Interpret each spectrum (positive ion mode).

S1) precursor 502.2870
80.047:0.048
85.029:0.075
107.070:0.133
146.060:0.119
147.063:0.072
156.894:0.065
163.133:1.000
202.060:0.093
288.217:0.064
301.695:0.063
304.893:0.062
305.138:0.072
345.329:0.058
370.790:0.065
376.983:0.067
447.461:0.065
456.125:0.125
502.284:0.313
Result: Small ions: 163.133 C8H19O3+, 107.070 C4H11O3+, 85.029 C4H5O2+. It comes off at 2.2 min.

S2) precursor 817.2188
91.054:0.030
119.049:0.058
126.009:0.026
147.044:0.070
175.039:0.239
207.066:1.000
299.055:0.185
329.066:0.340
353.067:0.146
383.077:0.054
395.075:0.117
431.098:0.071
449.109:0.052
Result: [M+H]+ of C38H40O20; a weak lead is 7-O-(6-sinapoylglucosyl)isoorientin, COc1cc(C=CC(=O)OCC2OC(Oc3cc4oc(-c5ccc(O)c(O)c5)cc(=O)c4c(O)c3C3OC(CO)C(O)C(O)C3O)C(O)C(O)C2O)cc(OC)c1O or something close to it. It comes off at 2.4 min.
Possible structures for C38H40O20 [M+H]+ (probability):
  0.27 7-O-(6-sinapoylglucosyl)isoorientin, COc1cc(C=CC(=O)OCC2OC(Oc3cc4oc(-c5ccc(O)c(O)c5)cc(=O)c4c(O)c3C3OC(CO)C(O)C(O)C3O)C(O)C(O)C2O)cc(OC)c1O
  0.73 other
Fragment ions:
  119.049 C8H7O+
  147.044 C9H7O2+
  175.039 C10H7O3+
  207.066 C11H11O4+
  299.055 C16H11O6+
  329.066 C17H13O7+
  353.067 C19H13O7+
  383.077 C20H15O8+
  395.075 C21H15O8+
  431.098 C21H19O10+
  449.109 C21H21O11+

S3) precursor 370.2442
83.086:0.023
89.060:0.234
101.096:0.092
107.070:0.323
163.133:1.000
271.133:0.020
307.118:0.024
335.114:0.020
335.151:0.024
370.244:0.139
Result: Formula candidates: C16H36NO8+, score 0.76. If right, neutral C16H32O8, [M+NH4]+. Under C16H36NO8+: assigned ions: 163.133 C8H19O3+, 107.070 C4H11O3+, 101.096 C6H13O+, 89.060 C4H9O2+. It comes off at 2.2 min.

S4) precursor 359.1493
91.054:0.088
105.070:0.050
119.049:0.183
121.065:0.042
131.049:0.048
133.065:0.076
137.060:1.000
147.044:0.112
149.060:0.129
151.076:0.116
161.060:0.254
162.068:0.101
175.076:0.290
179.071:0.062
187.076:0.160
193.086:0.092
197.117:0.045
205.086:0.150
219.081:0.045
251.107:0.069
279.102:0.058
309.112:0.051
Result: [M+H-H2O]+ of C20H24O7; best candidate, uncertain: COc1cc(C(O)C(CO)Oc2ccc(C=CCO)cc2OC)ccc1O. It comes off at 2.2 min.
Possible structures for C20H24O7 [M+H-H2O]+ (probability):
  0.59 COc1cc(C(O)C(CO)Oc2ccc(C=CCO)cc2OC)ccc1O
  0.41 other
Fragment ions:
  91.054 C7H7+
  105.070 C8H9+
  119.049 C8H7O+
  121.065 C8H9O+
  131.049 C9H7O+
  133.065 C9H9O+
  137.060 C8H9O2+
  147.044 C9H7O2+
  149.060 C9H9O2+
  151.076 C9H11O2+
  161.060 C10H9O2+ (loss of C10H14O4)
  162.068 C10H10O2+•
  175.076 C11H11O2+ (loss of C9H12O4)
  179.071 C10H11O3+ (loss of C10H12O3)
  187.076 C12H11O2+ (loss of C8H12O4)
  193.086 C11H13O3+ (loss of C9H10O3)
  197.117 C11H17O3+ (loss of C9H6O3)
  205.086 C12H13O3+ (loss of C8H10O3)
  251.107 C17H15O2+ (loss of C3H8O4)
  279.102 C18H15O3+ (loss of C2H8O3)
  309.112 C19H17O4+ (loss of CH6O2)

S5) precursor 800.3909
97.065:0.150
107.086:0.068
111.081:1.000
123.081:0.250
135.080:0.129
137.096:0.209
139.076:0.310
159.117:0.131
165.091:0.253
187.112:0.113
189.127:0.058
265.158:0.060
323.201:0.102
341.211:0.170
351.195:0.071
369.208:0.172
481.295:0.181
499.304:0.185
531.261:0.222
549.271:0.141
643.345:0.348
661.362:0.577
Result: Small ions: 159.117 C12H15+, 137.096 C9H13O+, 123.081 C8H11O+, 111.081 C7H11O+, 107.086 C8H11+, 97.065 C6H9O+. It comes off at 2.3 min.

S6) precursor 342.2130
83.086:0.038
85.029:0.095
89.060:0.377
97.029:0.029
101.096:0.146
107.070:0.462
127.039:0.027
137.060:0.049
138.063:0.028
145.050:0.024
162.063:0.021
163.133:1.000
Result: [M+NH4]+ of C14H28O8; probably CCCCOCCOCCOC1OC(CO)C(O)C(O)C1O or a near isomer. It comes off at 2.2 min.
Possible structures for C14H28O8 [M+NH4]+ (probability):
  0.74 CCCCOCCOCCOC1OC(CO)C(O)C(O)C1O
  0.26 other
Fragment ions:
  85.029 C4H5O2+
  89.060 C4H9O2+
  101.096 C6H13O+
  107.070 C4H11O3+
  137.060 C8H9O2+
  163.133 C8H19O3+ (loss of C6H13NO5)

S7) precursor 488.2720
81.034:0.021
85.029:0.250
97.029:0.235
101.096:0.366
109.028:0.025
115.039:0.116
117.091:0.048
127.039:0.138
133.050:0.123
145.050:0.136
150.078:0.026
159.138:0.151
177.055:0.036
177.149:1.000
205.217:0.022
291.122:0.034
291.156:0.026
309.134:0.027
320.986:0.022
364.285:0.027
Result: Ion formula probably C20H42NO12+. It comes off at 2.3 min.
Fragment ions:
  85.029 C4H5O2+
  97.029 C5H5O2+
  101.096 C6H13O+
  115.039 C5H7O3+
  117.091 C6H13O2+
  127.039 C6H7O3+
  133.050 C5H9O4+
  145.050 C6H9O4+
  159.138 C9H19O2+
  177.149 C9H21O3+

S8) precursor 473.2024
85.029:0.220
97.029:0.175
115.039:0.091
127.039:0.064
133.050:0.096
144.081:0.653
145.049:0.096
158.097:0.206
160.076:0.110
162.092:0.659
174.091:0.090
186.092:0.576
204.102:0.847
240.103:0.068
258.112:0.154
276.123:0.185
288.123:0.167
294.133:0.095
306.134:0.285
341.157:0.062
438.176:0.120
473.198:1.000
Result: Small ions: 158.097 C11H12N+, 144.081 C10H10N+, 115.039 C5H7O3+, 97.029 C5H5O2+, 85.029 C4H5O2+. It comes off at 2.3 min.

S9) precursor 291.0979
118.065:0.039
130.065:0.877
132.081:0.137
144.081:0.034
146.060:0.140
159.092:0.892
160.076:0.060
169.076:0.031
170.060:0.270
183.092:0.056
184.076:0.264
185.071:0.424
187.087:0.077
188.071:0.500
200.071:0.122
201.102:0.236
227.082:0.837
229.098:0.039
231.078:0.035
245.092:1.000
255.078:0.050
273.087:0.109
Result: [M+H]+ of C14H14N2O5; best candidate, uncertain: Malonyltryptophan, O=C(O)CC(=O)NC(Cc1c[nH]c2ccccc12)C(=O)O. It comes off at 2.4 min.
Possible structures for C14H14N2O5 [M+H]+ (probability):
  0.68 Malonyltryptophan, O=C(O)CC(=O)NC(Cc1c[nH]c2ccccc12)C(=O)O
  0.32 other
Fragment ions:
  130.065 C9H8N+ (loss of C5H7NO5)
  132.081 C9H10N+ (loss of C5H5NO5)
  146.060 C9H8NO+ (loss of C5H7NO4)
  159.092 C10H11N2+ (loss of C4H4O5)
  160.076 C10H10NO+ (loss of C4H5NO4)
  170.060 C11H8NO+ (loss of C3H7NO4)
  183.092 C12H11N2+ (loss of C2H4O5)
  184.076 C12H10NO+ (loss of C2H5NO4)
  185.071 C11H9N2O+ (loss of C3H6O4)
  187.087 C11H11N2O+ (loss of C3H4O4)
  188.071 C11H10NO2+ (loss of C3H5NO3)
  200.071 C12H10NO2+ (loss of C2H5NO3)
  201.102 C12H13N2O+ (loss of C2H2O4)
  227.082 C13H11N2O2+ (loss of CH2O2 + H2O)
  245.092 C13H13N2O3+ (loss of CH2O2)
  255.078 C14H11N2O3+ (loss of 2 H2O)
  273.087 C14H13N2O4+ (loss of H2O)

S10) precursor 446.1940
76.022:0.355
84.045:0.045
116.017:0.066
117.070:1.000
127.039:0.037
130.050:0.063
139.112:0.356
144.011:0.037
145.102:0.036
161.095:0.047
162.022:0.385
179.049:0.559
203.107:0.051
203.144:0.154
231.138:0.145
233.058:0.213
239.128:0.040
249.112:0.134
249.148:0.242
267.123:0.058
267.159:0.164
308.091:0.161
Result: Ion formula probably C19H32N3O7S+. A better scan would help confirm this. It comes off at 2.4 min.
Fragment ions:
  76.022 C2H6NS+
  84.045 C4H6NO+
  116.017 C4H6NOS+
  117.070 C9H9+
  130.050 C5H8NO3+
  139.112 C9H15O+
  161.095 C11H13O+
  162.022 C5H8NO3S+
  203.107 C13H15O2+
  203.144 C14H19O+
  231.138 C15H19O2+
  239.128 C13H19O4+
  249.112 C14H17O4+ (loss of C5H15N3O3S)
  249.148 C15H21O3+ (loss of C4H11N3O4S)
  267.123 C14H19O5+ (loss of C5H13N3O2S)
  267.159 C15H23O4+ (loss of C4H9N3O3S)
  308.091 C10H18N3O6S+ (loss of C9H14O)

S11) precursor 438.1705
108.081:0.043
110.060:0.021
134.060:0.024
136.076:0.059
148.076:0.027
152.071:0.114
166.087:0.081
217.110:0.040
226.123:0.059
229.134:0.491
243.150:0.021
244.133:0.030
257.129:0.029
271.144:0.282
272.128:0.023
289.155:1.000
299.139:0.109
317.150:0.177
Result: Formula candidates: C20H28N3O6S+, score 0.79. If right, neutral C20H27N3O6S, [M+H]+. Under C20H28N3O6S+: peaks explained: 317.150 C17H21N2O4+, 299.139 C17H19N2O3+, 289.155 C16H21N2O3+, 271.144 C16H19N2O2+, 229.134 C14H17N2O+, 166.087 C9H12NO2+, 152.071 C8H10NO2+, 136.076 C8H10NO+, 108.081 C7H10N+. It comes off at 2.4 min.

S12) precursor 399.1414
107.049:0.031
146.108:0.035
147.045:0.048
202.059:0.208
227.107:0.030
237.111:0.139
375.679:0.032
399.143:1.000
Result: The ion is C20H24NaO7+. It comes off at 2.5 min.

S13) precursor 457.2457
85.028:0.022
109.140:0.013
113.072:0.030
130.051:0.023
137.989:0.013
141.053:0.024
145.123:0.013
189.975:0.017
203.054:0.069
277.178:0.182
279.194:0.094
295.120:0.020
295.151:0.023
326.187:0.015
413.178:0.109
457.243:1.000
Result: Small ions: 145.123 C8H17O2+, 130.051 C5H8NO3+, 113.072 C5H9N2O+, 85.028 C4H5O2+. It comes off at 2.5 min.

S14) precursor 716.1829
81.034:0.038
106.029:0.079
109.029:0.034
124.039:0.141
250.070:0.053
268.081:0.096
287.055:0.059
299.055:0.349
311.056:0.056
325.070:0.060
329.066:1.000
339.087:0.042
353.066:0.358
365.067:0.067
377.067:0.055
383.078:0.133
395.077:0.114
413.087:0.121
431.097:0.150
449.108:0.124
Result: Likely formula C33H33NO17 ([M+H]+, ion C33H34NO17+). It comes off at 2.2 min.
Fragment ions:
  106.029 C6H4NO+
  124.039 C6H6NO2+
  268.081 C12H14NO6+
  287.055 C15H11O6+
  299.055 C16H11O6+
  311.056 C17H11O6+
  325.070 C18H13O6+
  329.066 C17H13O7+
  339.087 C19H15O6+
  353.066 C19H13O7+
  365.067 C20H13O7+
  377.067 C21H13O7+
  383.078 C20H15O8+
  395.077 C21H15O8+
  413.087 C21H17O9+
  431.097 C21H19O10+
  449.108 C21H21O11+

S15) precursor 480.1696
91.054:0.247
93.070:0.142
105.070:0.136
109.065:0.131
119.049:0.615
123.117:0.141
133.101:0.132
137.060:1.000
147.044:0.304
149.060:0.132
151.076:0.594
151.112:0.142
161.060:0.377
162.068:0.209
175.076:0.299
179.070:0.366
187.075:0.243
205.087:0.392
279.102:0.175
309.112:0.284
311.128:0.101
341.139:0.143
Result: Ion formula probably C23H30NO8S+. It comes off at 2.3 min.
Fragment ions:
  91.054 C7H7+
  93.070 C7H9+
  105.070 C8H9+
  109.065 C7H9O+
  119.049 C8H7O+
  123.117 C9H15+
  133.101 C10H13+
  137.060 C8H9O2+
  147.044 C9H7O2+
  149.060 C9H9O2+
  151.076 C9H11O2+
  151.112 C10H15O+
  161.060 C10H9O2+
  162.068 C10H10O2+•
  175.076 C11H11O2+
  179.070 C10H11O3+
  187.075 C12H11O2+
  205.087 C12H13O3+
  279.102 C18H15O3+
  309.112 C19H17O4+ (loss of C4H13NO4S)
  311.128 C19H19O4+ (loss of C4H11NO4S)
  341.139 C20H21O5+ (loss of C3H9NO3S)

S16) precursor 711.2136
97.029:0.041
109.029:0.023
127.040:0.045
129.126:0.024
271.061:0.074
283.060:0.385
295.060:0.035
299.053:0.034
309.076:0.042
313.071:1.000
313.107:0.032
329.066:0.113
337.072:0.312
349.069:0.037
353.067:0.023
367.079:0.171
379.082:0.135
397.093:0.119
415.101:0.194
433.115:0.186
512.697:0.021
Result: [M+H]+ of C32H38O18; a weak lead is CC1OC(OC2C(c3c(OC4OCC(O)C(O)C4O)cc4oc(-c5ccc(O)cc5)cc(=O)c4c3O)OC(CO)C(O)C2O)C(O)C(O)C1O or something close to it. It comes off at 2.4 min.
Fragment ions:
  97.029 C5H5O2+
  127.040 C6H7O3+
  271.061 C15H11O5+
  283.060 C16H11O5+
  309.076 C18H13O5+
  313.071 C17H13O6+
  329.066 C17H13O7+
  337.072 C19H13O6+
  379.082 C21H15O7+
  397.093 C21H17O8+
  415.101 C21H19O9+
  433.115 C21H21O10+

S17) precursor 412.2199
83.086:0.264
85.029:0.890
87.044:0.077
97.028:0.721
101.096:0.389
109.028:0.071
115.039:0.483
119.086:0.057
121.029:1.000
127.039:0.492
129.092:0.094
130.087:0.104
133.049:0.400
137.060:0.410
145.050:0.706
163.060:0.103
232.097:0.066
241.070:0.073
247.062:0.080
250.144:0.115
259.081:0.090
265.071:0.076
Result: [M+NH4]+ of C17H30O10; a weak lead is 3-Hexenylvicianoside, CCC=CCCOC1OC(COC2OCC(O)C(O)C2O)C(O)C(O)C1O or something close to it. It comes off at 2.2 min.
Fragment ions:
  83.086 C6H11+
  85.029 C4H5O2+
  87.044 C4H7O2+
  97.028 C5H5O2+
  101.096 C6H13O+
  109.028 C6H5O2+
  115.039 C5H7O3+
  119.086 C9H11+
  121.029 C7H5O2+
  127.039 C6H7O3+
  129.092 C7H13O2+
  133.049 C5H9O4+
  137.060 C8H9O2+
  145.050 C6H9O4+
  163.060 C6H11O5+
  250.144 C14H20NO3+ (loss of C3H14O7)

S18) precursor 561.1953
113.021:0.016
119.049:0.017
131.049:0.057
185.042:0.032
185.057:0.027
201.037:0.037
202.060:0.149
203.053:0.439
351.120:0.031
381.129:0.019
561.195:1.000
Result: [M+Na]+ of C26H34O12; a weak lead is COc1cc(C(OC2OC(CO)C(O)C(O)C2O)C(CO)Oc2ccc(C=CCO)cc2OC)ccc1O or something close to it. It comes off at 2.2 min.
Possible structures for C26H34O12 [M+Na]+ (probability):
  0.23 COc1cc(C(OC2OC(CO)C(O)C(O)C2O)C(CO)Oc2ccc(C=CCO)cc2OC)ccc1O
  0.10 COc1ccc(C(OC2OC(CO)C(O)C(O)C2O)C(CO)Oc2ccc(C=CCO)cc2OC)cc1O
  0.06 Citrusin A, COc1cc(C=CCO)ccc1OC(CO)C(O)c1ccc(OC2OC(CO)C(O)C(O)C2O)c(OC)c1
  0.05 COc1cc(C(O)C(COC2OC(CO)C(O)C(O)C2O)Oc2ccc(C=CCO)cc2OC)ccc1O
  0.56 other
Fragment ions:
  131.049 C9H7O+
  185.042 C6H10NaO5+
  185.057 C10H10NaO2+
  201.037 C6H10NaO6+
  202.060 C10H11NaO3+•
  203.053 C6H12NaO6+
  351.120 C19H20NaO5+
  561.195 precursor

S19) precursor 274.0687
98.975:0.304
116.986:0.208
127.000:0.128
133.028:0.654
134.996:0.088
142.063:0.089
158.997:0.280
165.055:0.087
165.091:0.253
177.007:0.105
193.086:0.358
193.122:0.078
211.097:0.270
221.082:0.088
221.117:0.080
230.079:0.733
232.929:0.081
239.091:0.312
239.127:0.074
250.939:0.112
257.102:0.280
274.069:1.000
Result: [M+Na]+ of C12H13NO5; best candidate, uncertain: n-carboxyacetyl-d-phenylalanine, O=C(O)CC(=O)NC(Cc1ccccc1)C(=O)O. A better scan would help confirm this. It comes off at 2.2 min.
Possible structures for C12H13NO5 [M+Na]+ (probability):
  0.61 n-carboxyacetyl-d-phenylalanine, O=C(O)CC(=O)NC(Cc1ccccc1)C(=O)O
  0.39 other
Fragment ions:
  127.000 C3H4NaO4+ (loss of C9H9NO)
  133.028 C8H5O2+ (loss of C4H8NNaO3)
  142.063 C8H9NNa+ (loss of C4H4O5)
  165.055 C9H9O3+ (loss of C3H4NNaO2)
  165.091 C10H13O2+ (loss of C2NNaO3)
  193.086 C11H13O3+ (loss of CNNaO2)
  221.082 C12H13O4+ (loss of NNaO)
  230.079 C11H13NNaO3+ (loss of CO2)
  274.069 precursor

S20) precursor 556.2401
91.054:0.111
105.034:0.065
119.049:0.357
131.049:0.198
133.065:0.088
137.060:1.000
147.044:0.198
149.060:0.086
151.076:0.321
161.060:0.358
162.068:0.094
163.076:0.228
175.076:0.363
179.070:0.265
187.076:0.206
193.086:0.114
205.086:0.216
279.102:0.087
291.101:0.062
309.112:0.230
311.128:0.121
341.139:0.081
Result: [M+NH4]+ of C26H34O12; a weak lead is COc1cc(C(OC2OC(CO)C(O)C(O)C2O)C(CO)Oc2ccc(C=CCO)cc2OC)ccc1O or something close to it. It comes off at 2.2 min.
Possible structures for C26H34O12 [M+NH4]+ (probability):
  0.30 Citrusin A, COc1cc(C=CCO)ccc1OC(CO)C(O)c1ccc(OC2OC(CO)C(O)C(O)C2O)c(OC)c1
  0.13 COc1ccc(C(OC2OC(CO)C(O)C(O)C2O)C(CO)Oc2ccc(C=CCO)cc2OC)cc1O
  0.11 COc1cc(C(OC2OC(CO)C(O)C(O)C2O)C(CO)Oc2ccc(C=CCO)cc2OC)ccc1O
  0.07 COc1cc(C(O)C(CO)Oc2ccc(C=CCOC3OC(CO)C(O)C(O)C3O)cc2OC)ccc1O
  0.07 COc1cc(C(O)C(COC2OC(CO)C(O)C(O)C2O)Oc2ccc(C=CCO)cc2OC)ccc1O
  0.32 other
Fragment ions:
  91.054 C7H7+
  105.034 C7H5O+
  119.049 C8H7O+
  131.049 C9H7O+
  133.065 C9H9O+
  137.060 C8H9O2+
  147.044 C9H7O2+
  149.060 C9H9O2+
  151.076 C9H11O2+
  161.060 C10H9O2+
  163.076 C10H11O2+
  175.076 C11H11O2+
  179.070 C10H11O3+
  187.076 C12H11O2+
  193.086 C11H13O3+
  205.086 C12H13O3+
  279.102 C18H15O3+
  291.101 C19H15O3+

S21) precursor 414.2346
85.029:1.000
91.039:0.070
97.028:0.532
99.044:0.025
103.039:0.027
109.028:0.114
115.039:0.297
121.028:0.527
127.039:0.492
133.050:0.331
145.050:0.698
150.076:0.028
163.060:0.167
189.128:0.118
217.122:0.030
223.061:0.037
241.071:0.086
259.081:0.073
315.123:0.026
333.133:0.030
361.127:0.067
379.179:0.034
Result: [M+NH4]+ of C17H32O10; a weak lead is hexyl 6-O-pentopyranosylhexopyranoside, CCCCCCOC1OC(COC2OCC(O)C(O)C2O)C(O)C(O)C1O or something close to it. Likely class: Fatty Acyls. It comes off at 2.4 min.
Possible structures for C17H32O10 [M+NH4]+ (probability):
  0.42 hexyl 6-O-pentopyranosylhexopyranoside, CCCCCCOC1OC(COC2OCC(O)C(O)C2O)C(O)C(O)C1O
  0.09 1-Hexanol arabinosylglucoside, CCCCCCOC1OC(COC2OC(CO)C(O)C2O)C(O)C(O)C1O
  0.49 other
Fragment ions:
  85.029 C4H5O2+
  91.039 C3H7O3+
  97.028 C5H5O2+
  109.028 C6H5O2+
  115.039 C5H7O3+
  121.028 C7H5O2+
  127.039 C6H7O3+
  133.050 C5H9O4+
  145.050 C6H9O4+
  163.060 C6H11O5+
  189.128 C13H17O+

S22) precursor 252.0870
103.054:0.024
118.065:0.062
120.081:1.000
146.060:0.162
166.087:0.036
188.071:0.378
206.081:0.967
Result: Likely n-carboxyacetyl-d-phenylalanine, O=C(O)CC(=O)NC(Cc1ccccc1)C(=O)O (C12H13NO5, [M+H]+). It comes off at 2.2 min.
Possible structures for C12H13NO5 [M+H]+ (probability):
  0.75 n-carboxyacetyl-d-phenylalanine, O=C(O)CC(=O)NC(Cc1ccccc1)C(=O)O
  0.25 other
Fragment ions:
  118.065 C8H8N+ (loss of C4H6O5)
  120.081 C8H10N+ phenylalanine immonium
  146.060 C9H8NO+ (loss of C3H6O4)
  188.071 C11H10NO2+ (loss of CH2O2 + H2O)
  206.081 C11H12NO3+ (loss of CH2O2)

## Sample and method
Source: Cucumis melo
Mass spectrometer: Q Exactive
Study design: Melon plants were inoculated with Pseudomonas strains (1606, 3610, or both) or Bacbacillus FZB42 and compared with uninoculated controls. Metabolites were profiled in roots, stems, leaves and soil to see how bacterization alters the metabolome.
Run details: material: stem 5; treatment: Bacillus FZB42
Dataset: bacterized plants
